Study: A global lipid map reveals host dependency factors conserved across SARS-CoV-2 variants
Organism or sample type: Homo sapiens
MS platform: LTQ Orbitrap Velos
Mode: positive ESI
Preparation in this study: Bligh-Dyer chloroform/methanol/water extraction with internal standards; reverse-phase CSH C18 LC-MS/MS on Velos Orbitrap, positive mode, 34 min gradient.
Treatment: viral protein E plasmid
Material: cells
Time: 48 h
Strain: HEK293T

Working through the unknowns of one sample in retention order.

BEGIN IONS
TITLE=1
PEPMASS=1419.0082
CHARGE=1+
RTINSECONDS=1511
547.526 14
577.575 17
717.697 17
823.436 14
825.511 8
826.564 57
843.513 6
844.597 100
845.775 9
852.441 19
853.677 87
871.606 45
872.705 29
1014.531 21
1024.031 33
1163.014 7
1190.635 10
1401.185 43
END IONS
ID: Tentative composition C77H146NO17P2+. Much of the strong signal is not assigned to this ion.

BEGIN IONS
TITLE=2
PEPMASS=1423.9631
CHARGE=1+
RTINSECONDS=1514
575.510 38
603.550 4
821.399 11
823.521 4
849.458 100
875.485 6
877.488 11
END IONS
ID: Tentative composition C77H142NaO17P2+. A better scan would help confirm this. Much of the strong signal is not assigned to this ion.

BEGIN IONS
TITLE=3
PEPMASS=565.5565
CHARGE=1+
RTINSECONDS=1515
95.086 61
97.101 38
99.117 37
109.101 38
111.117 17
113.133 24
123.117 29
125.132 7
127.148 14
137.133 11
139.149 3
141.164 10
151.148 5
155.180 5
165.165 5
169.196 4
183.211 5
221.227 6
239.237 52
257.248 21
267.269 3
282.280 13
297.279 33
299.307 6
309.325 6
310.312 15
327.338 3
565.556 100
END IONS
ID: Tentative composition C37H73O3+. This ion alone may not settle the call. (p = 0.52).
Annotated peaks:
95.086 C7H11+
97.101 C7H13+
99.117 C7H15+
109.101 C8H13+
111.117 C8H15+
113.133 C8H17+
123.117 C9H15+
125.132 C9H17+
127.148 C9H19+
137.133 C10H17+
139.149 C10H19+
141.164 C10H21+
151.148 C11H19+
155.180 C11H23+
165.165 C12H21+
169.196 C12H25+
183.211 C13H27+
221.227 C16H29+
239.237 C16H31O+
257.248 C16H33O2+
267.269 C18H35O+
297.279 C19H37O2+
565.556 C37H73O3+ precursor

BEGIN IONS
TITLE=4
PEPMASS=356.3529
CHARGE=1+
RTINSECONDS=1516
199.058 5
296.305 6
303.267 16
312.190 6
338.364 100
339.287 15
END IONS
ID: The ion is C22H46NO2+. Much of the strong signal is not assigned to this ion.

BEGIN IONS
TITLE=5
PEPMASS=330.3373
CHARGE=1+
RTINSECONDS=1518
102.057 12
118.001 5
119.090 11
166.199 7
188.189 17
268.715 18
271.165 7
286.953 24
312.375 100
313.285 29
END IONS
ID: Tentative composition C20H44NO2+. Much of the strong signal is not assigned to this ion.

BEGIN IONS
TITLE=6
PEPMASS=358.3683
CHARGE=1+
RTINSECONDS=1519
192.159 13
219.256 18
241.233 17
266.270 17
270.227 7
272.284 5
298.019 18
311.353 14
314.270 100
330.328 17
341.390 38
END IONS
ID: Tentative composition C22H48NO2+. A better scan would help confirm this.

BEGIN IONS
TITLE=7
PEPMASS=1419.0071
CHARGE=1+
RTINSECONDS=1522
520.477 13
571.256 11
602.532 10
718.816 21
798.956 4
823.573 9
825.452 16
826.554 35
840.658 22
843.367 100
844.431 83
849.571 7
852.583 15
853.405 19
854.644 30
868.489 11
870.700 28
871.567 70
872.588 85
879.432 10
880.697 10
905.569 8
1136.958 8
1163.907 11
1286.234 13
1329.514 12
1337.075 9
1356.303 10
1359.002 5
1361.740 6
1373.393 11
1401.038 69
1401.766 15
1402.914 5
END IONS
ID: Tentative composition C77H146NO17P2+. A better scan would help confirm this. Much of the strong signal is not assigned to this ion.

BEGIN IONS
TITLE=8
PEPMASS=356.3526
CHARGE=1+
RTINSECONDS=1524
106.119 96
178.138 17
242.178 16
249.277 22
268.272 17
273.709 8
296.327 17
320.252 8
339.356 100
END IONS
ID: Tentative composition C22H46NO2+. Much of the strong signal is not assigned to this ion.

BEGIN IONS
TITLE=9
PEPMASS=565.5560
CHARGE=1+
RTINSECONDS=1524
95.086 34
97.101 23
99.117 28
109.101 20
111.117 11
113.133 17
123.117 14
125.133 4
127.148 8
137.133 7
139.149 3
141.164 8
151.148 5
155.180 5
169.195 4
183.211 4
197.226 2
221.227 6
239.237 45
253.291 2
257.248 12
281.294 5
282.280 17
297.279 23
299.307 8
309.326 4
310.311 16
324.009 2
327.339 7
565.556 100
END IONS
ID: Tentative formulas, best first: C37H73O3+ (78% of fragment height). If right, neutral C37H72O3, [M+H]+. If C37H73O3+: fragments: 297.279 C19H37O2+, 257.248 C16H33O2+, 239.237 C16H31O+, 221.227 C16H29+, 197.226 C14H29+, 183.211 C13H27+, 169.195 C12H25+, 155.180 C11H23+, 151.148 C11H19+, 141.164 C10H21+, 139.149 C10H19+, 137.133 C10H17+, 127.148 C9H19+, 125.133 C9H17+, 123.117 C9H15+, 113.133 C8H17+, 111.117 C8H15+, 109.101 C8H13+, 99.117 C7H15+, 97.101 C7H13+, 95.086 C7H11+. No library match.

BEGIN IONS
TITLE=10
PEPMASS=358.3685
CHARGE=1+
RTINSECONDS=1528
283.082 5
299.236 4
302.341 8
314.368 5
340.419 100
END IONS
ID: Tentative composition C22H48NO2+. A better scan would help confirm this.

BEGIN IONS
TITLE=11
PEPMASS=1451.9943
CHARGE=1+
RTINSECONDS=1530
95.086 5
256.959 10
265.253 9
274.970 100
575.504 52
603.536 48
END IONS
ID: C79H146NaO17P2+; most likely C79H146O17P2 as [M+Na]+. No structure assigned. Class: Glycerophospholipids. (p = 0.79).
Annotated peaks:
95.086 C7H11+
256.959 C3H8NaO8P2+
265.253 C18H33O+
274.970 C3H10NaO9P2+

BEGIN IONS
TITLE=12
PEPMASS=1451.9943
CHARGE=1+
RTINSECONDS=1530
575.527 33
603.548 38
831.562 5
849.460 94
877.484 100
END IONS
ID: Tentative composition C79H146NaO17P2+. A better scan would help confirm this. Much of the strong signal is not assigned to this ion.

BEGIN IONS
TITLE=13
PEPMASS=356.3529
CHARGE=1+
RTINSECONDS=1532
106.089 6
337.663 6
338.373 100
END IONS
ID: The ion is C22H46NO2+. Much of the strong signal is not assigned to this ion.

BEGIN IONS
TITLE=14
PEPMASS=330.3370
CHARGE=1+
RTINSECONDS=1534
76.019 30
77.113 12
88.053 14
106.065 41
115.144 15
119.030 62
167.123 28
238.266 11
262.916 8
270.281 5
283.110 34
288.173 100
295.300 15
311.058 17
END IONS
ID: Tentative composition C20H44NO2+. Much of the strong signal is not assigned to this ion.

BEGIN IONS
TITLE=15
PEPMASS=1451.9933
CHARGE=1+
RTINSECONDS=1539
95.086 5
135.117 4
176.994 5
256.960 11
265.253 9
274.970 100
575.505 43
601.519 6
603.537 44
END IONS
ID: C79H146NaO17P2+; most likely C79H146O17P2 as [M+Na]+. No structure assigned. Class: Glycerophospholipids. (p = 0.78).
Annotated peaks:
95.086 C7H11+
135.117 C10H15+
176.994 C3H7NaO5P+
256.960 C3H8NaO8P2+
265.253 C18H33O+
274.970 C3H10NaO9P2+

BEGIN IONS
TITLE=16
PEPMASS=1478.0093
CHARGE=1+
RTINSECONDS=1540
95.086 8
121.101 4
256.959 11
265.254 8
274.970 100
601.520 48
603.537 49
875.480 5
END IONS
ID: Tentatively the lipid CL 72:5 (C81H148O17P2, [M+Na]+). (p = 0.57).
Annotated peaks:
95.086 C7H11+
121.101 C9H13+
256.959 C3H8NaO8P2+
265.254 C18H33O+
274.970 C3H10NaO9P2+
